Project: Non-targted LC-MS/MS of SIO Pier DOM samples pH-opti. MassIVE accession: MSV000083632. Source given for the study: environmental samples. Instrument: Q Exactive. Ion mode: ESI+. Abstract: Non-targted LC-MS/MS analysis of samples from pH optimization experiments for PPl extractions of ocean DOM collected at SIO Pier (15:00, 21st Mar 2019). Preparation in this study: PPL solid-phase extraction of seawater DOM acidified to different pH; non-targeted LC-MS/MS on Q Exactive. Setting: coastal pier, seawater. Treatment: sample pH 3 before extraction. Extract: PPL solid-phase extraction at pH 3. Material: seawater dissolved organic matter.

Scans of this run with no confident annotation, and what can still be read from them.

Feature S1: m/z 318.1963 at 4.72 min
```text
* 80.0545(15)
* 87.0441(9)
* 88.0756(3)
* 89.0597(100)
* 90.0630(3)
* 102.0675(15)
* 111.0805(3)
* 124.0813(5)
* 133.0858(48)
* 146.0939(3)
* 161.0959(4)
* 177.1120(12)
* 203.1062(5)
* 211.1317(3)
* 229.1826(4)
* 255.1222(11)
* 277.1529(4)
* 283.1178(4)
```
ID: Fragments with one fitting formula: 89.0597 C4H9O2+, 87.0441 C4H7O2+. Often a marker: 89.0597 (polyethylene glycol unit); isomers are possible. Formula: undetermined. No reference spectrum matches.

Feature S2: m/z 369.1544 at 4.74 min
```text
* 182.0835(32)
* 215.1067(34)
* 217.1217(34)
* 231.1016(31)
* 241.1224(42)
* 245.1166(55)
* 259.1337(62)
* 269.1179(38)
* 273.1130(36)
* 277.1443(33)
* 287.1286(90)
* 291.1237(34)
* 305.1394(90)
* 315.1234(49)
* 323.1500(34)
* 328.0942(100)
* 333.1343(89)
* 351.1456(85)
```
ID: Likely formula C18H24O8 ([M+H]+, ion C18H25O8+).

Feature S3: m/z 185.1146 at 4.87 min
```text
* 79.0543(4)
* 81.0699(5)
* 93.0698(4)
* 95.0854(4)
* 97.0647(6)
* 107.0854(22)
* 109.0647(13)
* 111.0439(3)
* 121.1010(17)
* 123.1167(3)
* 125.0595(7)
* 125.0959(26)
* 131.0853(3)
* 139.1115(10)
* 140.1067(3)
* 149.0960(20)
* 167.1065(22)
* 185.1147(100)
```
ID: Fragments with one fitting formula: 140.1067 C8H14NO+, 125.0595 C7H9O2+, 111.0439 C6H7O2+, 109.0647 C7H9O+. Formula: undetermined. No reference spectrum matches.

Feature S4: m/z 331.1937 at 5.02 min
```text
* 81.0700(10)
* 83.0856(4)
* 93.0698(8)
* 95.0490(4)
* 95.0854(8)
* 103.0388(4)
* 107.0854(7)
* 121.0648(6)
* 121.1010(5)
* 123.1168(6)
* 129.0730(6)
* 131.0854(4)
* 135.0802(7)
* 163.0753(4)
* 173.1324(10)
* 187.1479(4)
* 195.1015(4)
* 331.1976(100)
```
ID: Formula candidates: C17H31O4S+ 0.70. Top candidate: [M+H]+ of C17H30O4S. Under C17H31O4S+: fragments: 195.1015 C11H15O3+, 187.1479 C14H19+, 173.1324 C13H17+, 163.0753 C10H11O2+, 135.0802 C9H11O+, 131.0854 C10H11+, 129.0730 C7H13S+, 123.1168 C9H15+, 121.1010 C9H13+, 121.0648 C8H9O+, 107.0854 C8H11+, 103.0388 C4H7O3+, 95.0854 C7H11+, 95.0490 C6H7O+, 93.0698 C7H9+, 83.0856 C6H11+, 81.0700 C6H9+. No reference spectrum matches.

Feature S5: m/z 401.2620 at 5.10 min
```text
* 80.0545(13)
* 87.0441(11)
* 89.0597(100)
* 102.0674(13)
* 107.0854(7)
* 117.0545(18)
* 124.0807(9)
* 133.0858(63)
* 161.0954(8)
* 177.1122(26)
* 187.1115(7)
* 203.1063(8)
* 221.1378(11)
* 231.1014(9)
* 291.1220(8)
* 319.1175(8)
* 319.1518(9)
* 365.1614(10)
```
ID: Fragments with one fitting formula: 133.0858 C6H13O3+, 117.0545 C5H9O3+, 107.0854 C8H11+, 89.0597 C4H9O2+, 87.0441 C4H7O2+. Often a marker: 133.0858 (polyethylene glycol unit), 89.0597 (polyethylene glycol unit); isomers are possible. Formula: undetermined. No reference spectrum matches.

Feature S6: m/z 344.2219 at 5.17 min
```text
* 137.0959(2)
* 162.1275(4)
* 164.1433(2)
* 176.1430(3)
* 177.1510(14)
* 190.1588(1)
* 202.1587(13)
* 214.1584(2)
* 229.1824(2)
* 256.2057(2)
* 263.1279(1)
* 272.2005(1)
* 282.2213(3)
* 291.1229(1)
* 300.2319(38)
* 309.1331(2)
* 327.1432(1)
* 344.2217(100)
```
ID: Likely formula C21H29NO3 ([M+H]+, ion C21H30NO3+). Class: Pyridines and derivatives.
Peak assignments: 137.0959 = C9H13O+; 162.1275 = C11H16N+; 164.1433 = C11H18N+; 176.1430 = C12H18N+; 177.1510 = C12H19N+•; 202.1587 = C14H20N+; 214.1584 = C15H20N+; 256.2057 = C18H26N+ (C3H4O3 lost); 282.2213 = C20H28N+ (CH2O3 lost); 300.2319 = C20H30NO+ (CO2 lost); 344.2217 = C21H30NO3+ (precursor)
Ranked candidates for C21H29NO3 [M+H]+: CCc1cc(CCC2(C3CCCC3)CC(=O)CC(=O)O2)cc(CC)n1: 30%; other: 70%

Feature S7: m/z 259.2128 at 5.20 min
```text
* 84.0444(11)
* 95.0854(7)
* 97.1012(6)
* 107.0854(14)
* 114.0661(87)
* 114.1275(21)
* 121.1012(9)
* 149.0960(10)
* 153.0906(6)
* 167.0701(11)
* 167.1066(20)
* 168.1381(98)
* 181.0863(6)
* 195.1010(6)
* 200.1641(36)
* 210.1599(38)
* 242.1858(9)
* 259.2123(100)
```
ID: Tentative composition C12H27N4O2+.
Peak assignments: 84.0444 = C4H6NO+; 95.0854 = C7H11+; 97.1012 = C7H13+; 107.0854 = C8H11+; 114.0661 = C4H8N3O+; 114.1275 = C7H16N+; 121.1012 = C9H13+; 168.1381 = C10H18NO+ (C2H9N3O lost); 200.1641 = C11H22NO2+ (CH5N3 lost); 210.1599 = C11H20N3O+ (CH7NO lost); 242.1858 = C12H24N3O2+ (NH3 lost); 259.2123 = C12H27N4O2+ (precursor)

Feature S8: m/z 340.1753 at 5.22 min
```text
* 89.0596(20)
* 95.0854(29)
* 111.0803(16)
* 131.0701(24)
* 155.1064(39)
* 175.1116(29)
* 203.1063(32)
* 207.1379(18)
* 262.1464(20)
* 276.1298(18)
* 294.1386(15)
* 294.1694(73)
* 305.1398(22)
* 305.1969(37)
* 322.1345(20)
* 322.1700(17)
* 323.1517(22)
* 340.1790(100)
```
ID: Losses from the precursor: CH2O2 to 294.1694. Fragments with one fitting formula: 155.1064 C9H15O2+, 131.0701 C6H11O3+, 111.0803 C7H11O+, 95.0854 C7H11+, 89.0596 C4H9O2+. Often a marker: 89.0596 (polyethylene glycol unit); isomers are possible. Formula: undetermined. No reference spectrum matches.

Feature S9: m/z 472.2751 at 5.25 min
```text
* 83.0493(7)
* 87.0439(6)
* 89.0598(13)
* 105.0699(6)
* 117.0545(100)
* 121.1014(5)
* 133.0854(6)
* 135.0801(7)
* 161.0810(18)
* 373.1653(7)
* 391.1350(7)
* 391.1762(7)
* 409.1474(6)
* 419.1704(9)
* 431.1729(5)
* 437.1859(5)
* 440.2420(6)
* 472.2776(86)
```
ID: Formula candidates: C20H42NO11+ 0.69. Under C20H42NO11+: assigned ions: 161.0810 C7H13O4+, 135.0801 C9H11O+, 133.0854 C6H13O3+, 121.1014 C9H13+, 117.0545 C5H9O3+, 105.0699 C8H9+, 89.0598 C4H9O2+, 87.0439 C4H7O2+, 83.0493 C5H7O+. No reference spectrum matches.

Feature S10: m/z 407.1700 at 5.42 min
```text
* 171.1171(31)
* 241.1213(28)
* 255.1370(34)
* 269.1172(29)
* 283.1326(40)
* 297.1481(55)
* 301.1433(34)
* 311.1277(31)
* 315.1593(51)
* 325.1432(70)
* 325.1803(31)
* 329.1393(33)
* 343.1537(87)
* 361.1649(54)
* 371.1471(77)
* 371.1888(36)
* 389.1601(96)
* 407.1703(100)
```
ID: Likely formula C21H26O8 ([M+H]+, ion C21H27O8+).
Peak assignments: 171.1171 = C13H15+; 241.1213 = C16H17O2+; 255.1370 = C17H19O2+; 269.1172 = C17H17O3+; 283.1326 = C18H19O3+; 297.1481 = C19H21O3+; 301.1433 = C18H21O4+; 311.1277 = C19H19O4+ (C2H8O4 lost); 315.1593 = C19H23O4+ (C2H4O4 lost); 325.1432 = C20H21O4+ (CH6O4 lost); 343.1537 = C20H23O5+ (CH2O2 + H2O lost); 361.1649 = C20H25O6+ (CH2O2 lost); 389.1601 = C21H25O7+ (H2O lost); 407.1703 = C21H27O8+ (precursor)

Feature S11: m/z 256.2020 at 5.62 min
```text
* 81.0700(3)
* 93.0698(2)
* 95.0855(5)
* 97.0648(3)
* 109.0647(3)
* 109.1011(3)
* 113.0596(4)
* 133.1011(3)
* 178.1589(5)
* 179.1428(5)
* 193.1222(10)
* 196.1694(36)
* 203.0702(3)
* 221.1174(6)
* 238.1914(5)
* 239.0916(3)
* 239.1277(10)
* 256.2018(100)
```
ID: Losses from the precursor: H2O to 238.1914. Formula candidates: C13H26N3O2+ 0.73. Top candidate: [M+H]+ of C13H25N3O2. Under C13H26N3O2+: peaks explained: 238.1914 C13H24N3O+, 196.1694 C12H22NO+, 179.1428 C12H19O+, 178.1589 C12H20N+, 133.1011 C10H13+, 113.0596 C6H9O2+, 109.1011 C8H13+, 109.0647 C7H9O+, 97.0648 C6H9O+, 95.0855 C7H11+, 93.0698 C7H9+, 81.0700 C6H9+. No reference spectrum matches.

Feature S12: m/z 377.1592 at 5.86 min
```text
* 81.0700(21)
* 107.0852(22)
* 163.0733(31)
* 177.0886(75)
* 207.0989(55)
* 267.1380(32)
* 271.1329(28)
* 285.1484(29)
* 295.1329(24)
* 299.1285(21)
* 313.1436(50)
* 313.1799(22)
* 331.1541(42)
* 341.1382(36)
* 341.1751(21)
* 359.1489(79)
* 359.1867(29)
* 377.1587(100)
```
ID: Likely formula C20H24O7 ([M+H]+, ion C20H25O7+).
Peak assignments: 81.0700 = C6H9+; 107.0852 = C8H11+; 267.1380 = C18H19O2+; 271.1329 = C17H19O3+; 285.1484 = C18H21O3+ (C2H4O4 lost); 295.1329 = C19H19O3+ (CH6O4 lost); 299.1285 = C18H19O4+ (C2H6O3 lost); 313.1436 = C19H21O4+ (CH2O2 + H2O lost); 331.1541 = C19H23O5+ (CH2O2 lost); 341.1382 = C20H21O5+ (2 H2O lost); 359.1489 = C20H23O6+ (H2O lost); 377.1587 = C20H25O7+ (precursor)
Ranked candidates for C20H24O7 [M+H]+: Ailanthone, C=C1C(O)C2(O)OCC34C(CC5C(C)=CC(=O)C(O)C5(C)C23)OC(=O)CC14: 27%; Shinjudilactone, CC1=CC(=O)C(O)C2(C)C1CC1OC(=O)CC3C(C)C4(O)C(=O)OCC13C42: 9%; CC1C(=O)OC2CC34C5CC(C(C)(C)C)C36CC(=O)OC6OC4(C(=O)O5)C21: 3%; other: 61%

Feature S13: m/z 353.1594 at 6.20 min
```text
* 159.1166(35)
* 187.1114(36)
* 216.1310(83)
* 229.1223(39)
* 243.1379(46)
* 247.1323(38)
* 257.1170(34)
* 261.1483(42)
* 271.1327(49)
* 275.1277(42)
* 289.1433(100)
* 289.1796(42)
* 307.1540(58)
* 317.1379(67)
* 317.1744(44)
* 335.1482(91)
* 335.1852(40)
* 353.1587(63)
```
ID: Likely formula C18H24O7 ([M+H]+, ion C18H25O7+).
Peak assignments: 159.1166 = C12H15+; 187.1114 = C13H15O+; 229.1223 = C15H17O2+; 243.1379 = C16H19O2+; 247.1323 = C15H19O3+; 257.1170 = C16H17O3+ (C2H8O4 lost); 261.1483 = C16H21O3+ (C2H4O4 lost); 271.1327 = C17H19O3+ (CH6O4 lost); 275.1277 = C16H19O4+ (C2H6O3 lost); 289.1433 = C17H21O4+ (CH2O2 + H2O lost); 307.1540 = C17H23O5+ (CH2O2 lost); 317.1379 = C18H21O5+ (2 H2O lost); 335.1482 = C18H23O6+ (H2O lost); 353.1587 = C18H25O7+ (precursor)

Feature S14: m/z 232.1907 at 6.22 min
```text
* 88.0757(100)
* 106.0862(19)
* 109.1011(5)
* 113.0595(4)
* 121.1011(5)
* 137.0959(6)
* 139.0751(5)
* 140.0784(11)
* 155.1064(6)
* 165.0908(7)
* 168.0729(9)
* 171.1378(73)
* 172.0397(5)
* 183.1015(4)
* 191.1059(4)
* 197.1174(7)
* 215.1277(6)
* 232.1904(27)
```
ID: Likely formula C12H25NO3 ([M+H]+, ion C12H26NO3+).
Peak assignments: 88.0757 = C4H10NO+; 106.0862 = C4H12NO2+; 109.1011 = C8H13+; 121.1011 = C9H13+; 137.0959 = C9H13O+ (C3H13NO2 lost); 155.1064 = C9H15O2+ (C3H11NO lost); 171.1378 = C10H19O2+ (C2H7NO lost); 232.1904 = C12H26NO3+ (precursor)
Ranked candidates for C12H25NO3 [M+H]+: N,N-bis(2-hydroxyethyl)octanamide, CCCCCCCC(=O)N(CCO)CCO: 42%; other: 58%

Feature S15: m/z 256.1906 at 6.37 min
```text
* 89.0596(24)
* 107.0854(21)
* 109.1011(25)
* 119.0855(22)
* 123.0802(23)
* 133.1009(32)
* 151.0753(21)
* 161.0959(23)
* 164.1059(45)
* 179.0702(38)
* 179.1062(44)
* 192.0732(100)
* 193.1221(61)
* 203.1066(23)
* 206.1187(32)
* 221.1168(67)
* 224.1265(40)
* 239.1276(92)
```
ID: Tentative composition C14H26NO3+. The call may need more than this one scan.

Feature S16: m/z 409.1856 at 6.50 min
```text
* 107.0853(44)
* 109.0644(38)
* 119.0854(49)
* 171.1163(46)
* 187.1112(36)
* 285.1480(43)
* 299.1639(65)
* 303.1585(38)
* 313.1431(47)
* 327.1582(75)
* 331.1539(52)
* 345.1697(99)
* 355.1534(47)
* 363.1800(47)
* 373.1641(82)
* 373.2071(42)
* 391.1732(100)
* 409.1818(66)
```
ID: Likely formula C21H28O8 ([M+H]+, ion C21H29O8+). Class: Prenol lipids.
Peak assignments: 107.0853 = C8H11+; 109.0644 = C7H9O+; 119.0854 = C9H11+; 171.1163 = C13H15+; 187.1112 = C13H15O+; 285.1480 = C18H21O3+; 299.1639 = C19H23O3+; 303.1585 = C18H23O4+; 313.1431 = C19H21O4+ (C2H8O4 lost); 327.1582 = C20H23O4+ (CH6O4 lost); 331.1539 = C19H23O5+ (C2H6O3 lost); 345.1697 = C20H25O5+ (CH2O2 + H2O lost); 355.1534 = C21H23O5+ (3 H2O lost); 363.1800 = C20H27O6+ (CH2O2 lost); 373.1641 = C21H25O6+ (2 H2O lost); 409.1818 = C21H29O8+ (precursor)

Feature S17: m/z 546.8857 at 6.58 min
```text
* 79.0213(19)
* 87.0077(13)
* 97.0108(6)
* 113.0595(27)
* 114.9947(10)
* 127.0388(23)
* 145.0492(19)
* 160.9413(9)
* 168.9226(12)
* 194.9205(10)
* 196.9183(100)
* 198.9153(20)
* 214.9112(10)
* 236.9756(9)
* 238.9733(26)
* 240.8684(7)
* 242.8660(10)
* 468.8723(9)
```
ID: Fragments with one fitting formula: 145.0492 C6H9O4+, 127.0388 C6H7O3+, 113.0595 C6H9O2+, 87.0077 C3H3O3+. Formula: undetermined. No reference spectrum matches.

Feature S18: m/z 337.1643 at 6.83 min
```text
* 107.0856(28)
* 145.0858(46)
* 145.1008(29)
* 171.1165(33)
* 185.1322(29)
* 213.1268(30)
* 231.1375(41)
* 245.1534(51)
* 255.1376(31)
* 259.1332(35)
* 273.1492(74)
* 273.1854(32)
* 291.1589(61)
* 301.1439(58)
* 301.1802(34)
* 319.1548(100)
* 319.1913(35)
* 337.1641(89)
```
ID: Likely formula C18H24O6 ([M+H]+, ion C18H25O6+).
Peak assignments: 107.0856 = C8H11+; 145.0858 = C7H13O3+; 145.1008 = C11H13+; 171.1165 = C13H15+; 185.1322 = C14H17+; 213.1268 = C15H17O+; 231.1375 = C15H19O2+; 245.1534 = C16H21O2+ (C2H4O4 lost); 255.1376 = C17H19O2+ (CH6O4 lost); 259.1332 = C16H19O3+ (C2H6O3 lost); 273.1492 = C17H21O3+ (CH2O2 + H2O lost); 291.1589 = C17H23O4+ (CH2O2 lost); 301.1439 = C18H21O4+ (2 H2O lost); 337.1641 = C18H25O6+ (precursor)

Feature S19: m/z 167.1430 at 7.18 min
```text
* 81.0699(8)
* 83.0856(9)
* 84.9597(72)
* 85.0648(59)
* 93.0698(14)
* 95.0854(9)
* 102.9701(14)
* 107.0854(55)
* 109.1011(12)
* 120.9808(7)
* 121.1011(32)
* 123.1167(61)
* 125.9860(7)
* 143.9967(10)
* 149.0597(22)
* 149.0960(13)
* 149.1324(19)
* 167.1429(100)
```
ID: Composition C11H19O+; not identified further.
Peak assignments: 81.0699 = C6H9+ (C5H10O lost); 83.0856 = C6H11+ (C5H8O lost); 85.0648 = C5H9O+ (C6H10 lost); 93.0698 = C7H9+ (C4H10O lost); 95.0854 = C7H11+ (C4H8O lost); 107.0854 = C8H11+ (C3H8O lost); 109.1011 = C8H13+ (C3H6O lost); 121.1011 = C9H13+ (C2H6O lost); 123.1167 = C9H15+ (C2H4O lost); 149.1324 = C11H17+ (H2O lost); 167.1429 = C11H19O+ (precursor)
Ranked candidates for C11H18O [M+H]+: 2,6,6-Trimethyl-1-cyclohexene-1-acetaldehyde, CC1=C(CC=O)C(C)(C)CCC1: 24%; other: 76%

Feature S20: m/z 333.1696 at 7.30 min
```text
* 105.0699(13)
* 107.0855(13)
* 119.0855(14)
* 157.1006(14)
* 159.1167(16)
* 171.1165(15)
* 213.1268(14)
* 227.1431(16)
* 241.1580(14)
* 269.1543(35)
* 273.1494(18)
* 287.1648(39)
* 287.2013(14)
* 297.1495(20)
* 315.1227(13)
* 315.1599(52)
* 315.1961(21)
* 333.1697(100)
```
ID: Composition C19H25O5+; not identified further.
Peak assignments: 105.0699 = C8H9+; 107.0855 = C8H11+; 119.0855 = C9H11+; 157.1006 = C12H13+; 159.1167 = C12H15+; 171.1165 = C13H15+; 213.1268 = C15H17O+; 227.1431 = C16H19O+; 241.1580 = C17H21O+ (C2H4O4 lost); 269.1543 = C18H21O2+ (CH2O2 + H2O lost); 287.1648 = C18H23O3+ (CH2O2 lost); 333.1697 = C19H25O5+ (precursor)

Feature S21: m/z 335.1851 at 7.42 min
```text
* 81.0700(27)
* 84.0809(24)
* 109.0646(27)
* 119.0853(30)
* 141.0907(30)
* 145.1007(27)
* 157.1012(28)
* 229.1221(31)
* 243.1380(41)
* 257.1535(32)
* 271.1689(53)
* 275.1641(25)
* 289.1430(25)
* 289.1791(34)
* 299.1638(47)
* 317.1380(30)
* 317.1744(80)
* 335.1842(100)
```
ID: Losses from the precursor: H2O to 317.1744, 2 H2O to 299.1638, CH2O2 to 289.1791, CH2O2 + H2O to 271.1689. Fragments with one fitting formula: 157.1012 C12H13+, 145.1007 C11H13+, 141.0907 C8H13O2+, 119.0853 C9H11+, 109.0646 C7H9O+, 84.0809 C5H10N+, 81.0700 C6H9+. Often a marker: 84.0809 (lysine or pipecolate immonium); isomers are possible. Formula: undetermined. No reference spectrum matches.

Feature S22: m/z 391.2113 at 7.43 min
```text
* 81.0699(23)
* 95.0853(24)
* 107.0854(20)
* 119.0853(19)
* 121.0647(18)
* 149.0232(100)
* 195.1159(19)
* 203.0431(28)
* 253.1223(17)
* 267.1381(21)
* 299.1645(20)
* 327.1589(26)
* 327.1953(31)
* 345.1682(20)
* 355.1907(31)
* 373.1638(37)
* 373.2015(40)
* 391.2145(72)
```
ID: Losses from the precursor: H2O to 373.2015, 2 H2O to 355.1907, C2H6O to 345.1682, CH2O2 + H2O to 327.1953. Fragments with one fitting formula: 121.0647 C8H9O+, 119.0853 C9H11+, 107.0854 C8H11+, 95.0853 C7H11+, 81.0699 C6H9+. Formula: undetermined. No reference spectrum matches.

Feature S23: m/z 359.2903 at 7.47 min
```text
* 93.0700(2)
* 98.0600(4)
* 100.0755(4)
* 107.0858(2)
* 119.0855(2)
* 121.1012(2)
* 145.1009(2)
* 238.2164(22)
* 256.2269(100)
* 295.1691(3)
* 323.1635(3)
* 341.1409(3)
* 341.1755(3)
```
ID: Formula candidates: C19H39N2O4+ 0.51. Top candidate: [M+H]+ of C19H38N2O4. Under C19H39N2O4+: peaks explained: 256.2269 C15H30NO2+, 238.2164 C15H28NO+, 98.0600 C5H8NO+. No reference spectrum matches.

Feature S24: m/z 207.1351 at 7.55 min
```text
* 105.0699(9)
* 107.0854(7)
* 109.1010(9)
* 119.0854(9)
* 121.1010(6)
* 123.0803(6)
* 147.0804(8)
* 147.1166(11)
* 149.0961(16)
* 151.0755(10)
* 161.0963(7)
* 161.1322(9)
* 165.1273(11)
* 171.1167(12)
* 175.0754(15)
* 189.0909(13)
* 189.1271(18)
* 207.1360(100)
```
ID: Composition C11H20NaO2+; not identified further. Another ion of the same compound would help confirm this.

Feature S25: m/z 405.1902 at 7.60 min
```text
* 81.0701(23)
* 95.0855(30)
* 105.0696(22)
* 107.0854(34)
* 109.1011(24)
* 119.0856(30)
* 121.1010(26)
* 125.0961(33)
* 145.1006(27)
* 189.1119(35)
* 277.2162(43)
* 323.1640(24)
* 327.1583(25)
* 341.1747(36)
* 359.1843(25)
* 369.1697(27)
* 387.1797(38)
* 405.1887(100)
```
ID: Likely formula C22H28O7 ([M+H]+, ion C22H29O7+).
Peak assignments: 81.0701 = C6H9+; 95.0855 = C7H11+; 105.0696 = C8H9+; 107.0854 = C8H11+; 109.1011 = C8H13+; 119.0856 = C9H11+; 121.1010 = C9H13+; 125.0961 = C8H13O+; 145.1006 = C11H13+; 189.1119 = C9H17O4+; 323.1640 = C21H23O3+ (CH6O4 lost); 327.1583 = C20H23O4+ (C2H6O3 lost); 341.1747 = C21H25O4+ (CH2O2 + H2O lost); 359.1843 = C21H27O5+ (CH2O2 lost); 369.1697 = C22H25O5+ (2 H2O lost); 387.1797 = C22H27O6+ (H2O lost); 405.1887 = C22H29O7+ (precursor)
